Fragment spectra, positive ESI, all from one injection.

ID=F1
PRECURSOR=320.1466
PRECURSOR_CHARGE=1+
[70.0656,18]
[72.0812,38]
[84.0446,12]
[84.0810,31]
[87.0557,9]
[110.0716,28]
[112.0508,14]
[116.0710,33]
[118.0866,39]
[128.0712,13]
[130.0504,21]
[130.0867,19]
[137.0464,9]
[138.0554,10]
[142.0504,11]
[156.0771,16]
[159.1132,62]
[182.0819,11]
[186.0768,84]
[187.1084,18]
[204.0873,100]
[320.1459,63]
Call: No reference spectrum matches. Tentative formulas, best first: C12H22N3O7+ (97% of fragment height). If right, neutral C12H21N3O7, [M+H]+. Under C12H22N3O7+: fragments: 204.0873 C8H14NO5+, 187.1084 C8H15N2O3+, 186.0768 C8H12NO4+, 182.0819 C9H12NO3+, 159.1132 C7H15N2O2+, 156.0771 C6H10N3O2+, 142.0504 C6H8NO3+, 138.0554 C7H8NO2+, 130.0867 C6H12NO2+, 130.0504 C5H8NO3+, 128.0712 C6H10NO2+, 118.0866 C5H12NO2+, 116.0710 C5H10NO2+, 112.0508 C4H6N3O+, 110.0716 C5H8N3+, 87.0557 C3H7N2O+, 84.0810 C5H10N+, 84.0446 C4H6NO+, 72.0812 C4H10N+, 70.0656 C4H8N+. Retention 19 s.

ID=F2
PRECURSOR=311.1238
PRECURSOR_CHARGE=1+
[70.0655,26] [C4H8N+]
[72.0812,9] [C4H10N+]
[84.0446,46] [C4H6NO+]
[84.0810,45] [C5H10N+]
[86.0967,13] [C5H12N+]
[102.0551,13] [C4H8NO2+]
[110.0716,10]
[116.0709,9] [C5H10NO2+ (loss of C9H9NO4)]
[120.0811,29] [C8H10N+ (loss of C6H9NO6)]
[122.0716,13]
[130.0866,16] [C6H12NO2+ (loss of C8H7NO4)]
[136.0763,100] [C8H10NO+ (loss of C6H9NO5)]
[165.0550,32] [C9H9O3+ (loss of C5H10N2O3)]
[166.0867,14] [C9H12NO2+ (loss of C5H7NO4)]
[180.1136,66]
[182.0818,73] [C9H12NO3+ (loss of C5H7NO3)]
[183.0851,10]
[198.1243,17]
[243.1456,51]
[247.1080,76] [C13H15N2O3+ (loss of CH2O2 + H2O)]
[248.1119,11]
[293.1136,51] [C14H17N2O5+ (loss of H2O)]
Call: [M+H]+ of C14H18N2O6; a weak lead is alpha-Glutamyl-Tyrosine, NC(CCC(=O)O)C(=O)NC(Cc1ccc(O)cc1)C(=O)O or something close to it. Retention 32 s.
Chance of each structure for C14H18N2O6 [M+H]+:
alpha-Glutamyl-Tyrosine, NC(CCC(=O)O)C(=O)NC(Cc1ccc(O)cc1)C(=O)O: 70%
none of these: 30%

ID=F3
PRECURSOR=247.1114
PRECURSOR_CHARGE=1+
[56.0501,31] [C3H6N+ (loss of C7H13NO3S)]
[70.0656,17] [C4H8N+ (loss of C6H11NO3S)]
[72.0812,11] [C4H10N+ (loss of C6H9NO3S)]
[86.0967,65] [C5H12N+ (loss of C5H7NO3S)]
[87.0556,10] [C3H7N2O+ (loss of C7H12O2S)]
[88.0395,15] [C3H6NO2+ (loss of C7H13NOS)]
[104.0531,71] [C4H10NS+ (loss of C6H9NO3)]
[115.0505,8] [C4H7N2O2+ (loss of C6H12OS)]
[116.0710,100] [C5H10NO2+ (loss of C5H9NOS)]
[124.0874,15]
[132.1024,49] [C6H14NO2+ (loss of C4H5NOS)]
[141.1028,9] [C7H13N2O+ (loss of C3H6O2S)]
[144.0811,11] [C10H10N+ (loss of H9NO3S)]
[166.0868,11] [C9H12NO2+ (loss of CH7NOS)]
[187.1083,8] [C8H15N2O3+ (loss of C2H4S)]
[189.1239,8] [C8H17N2O3+ (loss of C2H2S)]
[199.1085,10] [C9H15N2O3+ (loss of CH4S)]
[201.1241,17] [C9H17N2O3+ (loss of CH2S)]
[204.1235,10]
[212.0921,9]
[230.1183,9]
[247.1100,22] [C10H19N2O3S+ (precursor)]
Call: [M+H]+ of C10H18N2O3S; a weak lead is Methionylproline, CSCCC(N)C(=O)N1CCCC1C(=O)O or something close to it. Likely class: Carboxylic acids and derivatives. Retention 45 s.
Chance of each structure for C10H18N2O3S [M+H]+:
Methionylproline, CSCCC(N)C(=O)N1CCCC1C(=O)O: 69%
none of these: 31%

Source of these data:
Organism or sample type: Homo sapiens
Instrument: Q Exactive
This injection: method: Q Exactive, C18 reverse phase, positive mode; material: feces; material form: aqueous; treatment: omnivore diet; extract: methanol-water (1:1)
Study: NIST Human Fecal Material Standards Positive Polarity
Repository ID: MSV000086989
